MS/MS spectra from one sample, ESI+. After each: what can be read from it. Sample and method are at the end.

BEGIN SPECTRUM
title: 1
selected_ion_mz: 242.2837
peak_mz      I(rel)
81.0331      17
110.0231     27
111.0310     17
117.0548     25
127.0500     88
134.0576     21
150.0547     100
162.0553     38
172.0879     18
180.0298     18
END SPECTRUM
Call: Tentative composition C16H36N+. Much of the strong signal is not assigned to this ion. Eluted at 0.5 min.

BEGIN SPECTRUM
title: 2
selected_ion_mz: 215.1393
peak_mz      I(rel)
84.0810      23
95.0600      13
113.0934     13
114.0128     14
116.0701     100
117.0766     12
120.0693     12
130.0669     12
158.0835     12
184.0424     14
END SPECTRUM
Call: Fragment formulas: 116.0701 C5H10NO2+, 95.0600 C5H7N2+, 84.0810 C5H10N+. Tentative composition C10H19N2O3+. Eluted at 0.5 min.

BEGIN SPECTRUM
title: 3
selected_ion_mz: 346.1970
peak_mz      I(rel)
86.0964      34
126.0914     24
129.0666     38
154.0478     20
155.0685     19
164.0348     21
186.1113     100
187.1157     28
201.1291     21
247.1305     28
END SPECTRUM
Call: Fragments with one fitting formula: 126.0914 C7H12NO+, 86.0964 C5H12N+. Often a marker: 86.0964 (leucine or isoleucine immonium); isomers are possible. No confident formula. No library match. Eluted at 0.7 min.

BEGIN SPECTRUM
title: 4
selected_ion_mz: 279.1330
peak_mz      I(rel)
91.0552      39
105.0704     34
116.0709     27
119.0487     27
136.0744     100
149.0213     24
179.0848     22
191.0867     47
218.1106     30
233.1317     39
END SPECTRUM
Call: Ion formula C14H19N2O4+; adduct and structure open. This scan alone may not settle the call. Eluted at 0.8 min.

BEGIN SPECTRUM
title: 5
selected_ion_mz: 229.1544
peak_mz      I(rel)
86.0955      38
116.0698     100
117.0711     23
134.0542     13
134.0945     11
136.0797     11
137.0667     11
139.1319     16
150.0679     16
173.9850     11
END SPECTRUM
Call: Fragment formulas: 116.0698 C5H10NO2+, 86.0955 C5H12N+. Ion C11H21N2O3+, likely [M+H]+ of C11H20N2O3; structure open. (p = 0.78). Eluted at 0.8 min.
Chance of each structure for C11H20N2O3 [M+H]+: 0.07 H-Ile-Pro-OH, CCC(C)C(N)C(=O)N1CCCC1C(=O)O | 0.03 Leucylproline, CC(C)CC(N)C(=O)N1CCCC1C(=O)O | 0.90 not listed

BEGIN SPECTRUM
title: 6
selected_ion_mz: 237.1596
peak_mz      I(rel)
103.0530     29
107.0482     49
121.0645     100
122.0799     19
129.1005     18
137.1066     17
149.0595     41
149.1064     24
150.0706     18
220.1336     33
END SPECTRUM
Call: Losses from the precursor: NH3 to 220.1336. Assigned ions: 220.1336 C13H18NO2+, 149.0595 C9H9O2+, 121.0645 C8H9O+, 107.0482 C7H7O+. Ion formula C13H21N2O2+; adduct and structure open. Much of the strong signal is not assigned to this ion. Eluted at 0.8 min.

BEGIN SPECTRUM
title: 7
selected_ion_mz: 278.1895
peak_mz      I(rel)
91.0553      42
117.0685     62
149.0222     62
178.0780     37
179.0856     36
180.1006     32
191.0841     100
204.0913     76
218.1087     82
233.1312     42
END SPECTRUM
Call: Losses from the precursor: C2H7N to 233.1312. Peaks explained: 233.1312 C18H17+, 179.0856 C14H11+. Ion formula C20H24N+; adduct and structure open. Much of the strong signal is not assigned to this ion. Eluted at 0.9 min.

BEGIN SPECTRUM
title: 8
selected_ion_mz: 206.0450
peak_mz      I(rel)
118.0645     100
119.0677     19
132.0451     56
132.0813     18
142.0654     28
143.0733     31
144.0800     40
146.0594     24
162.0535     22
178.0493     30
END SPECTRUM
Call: Losses from the precursor: CO to 178.0493, C2H2O3 to 132.0451. Ion formula C10H8NO4+; adduct and structure open. This scan alone may not settle the call. Eluted at 1.1 min.

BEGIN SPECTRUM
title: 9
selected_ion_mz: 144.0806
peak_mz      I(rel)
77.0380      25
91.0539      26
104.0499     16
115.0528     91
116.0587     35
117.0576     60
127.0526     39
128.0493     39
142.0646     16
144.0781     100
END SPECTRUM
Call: Fragments with one fitting formula: 128.0493 C9H6N+, 91.0539 C7H7+, 77.0380 C6H5+. Often a marker: 91.0539 (benzyl or tropylium); isomers are possible. No confident formula. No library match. Eluted at 1.1 min.

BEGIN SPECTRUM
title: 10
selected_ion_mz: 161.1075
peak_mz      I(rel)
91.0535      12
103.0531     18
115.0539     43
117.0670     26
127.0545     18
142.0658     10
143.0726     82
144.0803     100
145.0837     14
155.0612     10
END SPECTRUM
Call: Losses from the precursor: NH3 to 144.0803. Fragments: 144.0803 C10H10N+, 115.0539 C9H7+, 91.0535 C7H7+. Likely Tryptamine, NCCc1c[nH]c2ccccc12 (C10H12N2, [M+H]+). (p = 0.82). Eluted at 1.2 min.
Chance of each structure for C10H12N2 [M+H]+: 0.82 Tryptamine, NCCc1c[nH]c2ccccc12 | 0.18 not listed

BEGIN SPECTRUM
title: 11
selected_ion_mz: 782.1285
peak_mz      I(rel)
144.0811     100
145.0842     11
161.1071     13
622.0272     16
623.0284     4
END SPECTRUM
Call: Fragments with one fitting formula: 161.1071 C10H13N2+, 144.0811 C10H10N+. No confident formula. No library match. Eluted at 1.2 min.

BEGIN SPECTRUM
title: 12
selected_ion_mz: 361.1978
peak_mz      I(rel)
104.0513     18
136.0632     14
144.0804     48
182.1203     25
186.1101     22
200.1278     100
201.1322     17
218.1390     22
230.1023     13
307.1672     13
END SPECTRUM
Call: Losses from the precursor: 3 H2O to 307.1672. Tentative composition C16H29N2O7+. This scan alone may not settle the call. Eluted at 1.3 min.

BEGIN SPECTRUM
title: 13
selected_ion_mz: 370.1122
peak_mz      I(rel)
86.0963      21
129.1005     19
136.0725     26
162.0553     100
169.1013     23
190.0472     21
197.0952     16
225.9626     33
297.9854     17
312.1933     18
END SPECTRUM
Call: Tentative composition C16H20NO9+. This scan alone may not settle the call. Eluted at 1.3 min.

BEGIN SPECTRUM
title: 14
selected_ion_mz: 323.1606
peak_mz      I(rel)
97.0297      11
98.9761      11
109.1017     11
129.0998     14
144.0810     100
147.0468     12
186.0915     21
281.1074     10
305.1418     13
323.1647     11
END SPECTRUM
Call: Tentative composition C16H23N2O5+. This scan alone may not settle the call. (p = 0.55). Eluted at 1.3 min.

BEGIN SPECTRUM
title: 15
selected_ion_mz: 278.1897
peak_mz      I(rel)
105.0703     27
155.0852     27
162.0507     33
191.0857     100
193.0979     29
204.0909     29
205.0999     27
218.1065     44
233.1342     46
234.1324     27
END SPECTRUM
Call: Fragments: 191.0857 C15H11+, 155.0852 C12H11+. Ion formula C20H24N+; adduct and structure open. Much of the strong signal is not assigned to this ion. Eluted at 1.5 min.

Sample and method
Sample origin: Mus musculus
Acquired on: maXis
Method: C18 reverse phase, positive ESI LC-MS/MS
Material: feces
Treatment: drinking water only (control)
Treatment stage: Post-treatment
Time: day after treatment: d12
